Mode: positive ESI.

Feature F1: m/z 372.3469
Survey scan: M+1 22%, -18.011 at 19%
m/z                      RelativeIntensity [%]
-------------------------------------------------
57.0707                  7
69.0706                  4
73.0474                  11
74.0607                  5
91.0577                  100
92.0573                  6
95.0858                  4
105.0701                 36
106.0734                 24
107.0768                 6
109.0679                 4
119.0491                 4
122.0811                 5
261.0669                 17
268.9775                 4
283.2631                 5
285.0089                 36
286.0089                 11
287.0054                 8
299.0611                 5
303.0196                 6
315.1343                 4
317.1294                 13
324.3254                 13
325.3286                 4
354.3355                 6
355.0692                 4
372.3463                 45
Tentative composition C22H46NO3+. Much of the strong signal is not assigned to this ion. RT = 9.2 min Collision energy 30.

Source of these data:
Species: Cricetulus griseus
Instrument: Thermo Q Exactive Orbitrap
This injection: extract: acidified chloroform/methanol (1:2); material: Golgi membrane from CHO cells; Golgi membrane sample; chromatography: Reversed phase; ACQUITY BEH C8 column (2.1 × 100 mm, 1.7 µm)
Data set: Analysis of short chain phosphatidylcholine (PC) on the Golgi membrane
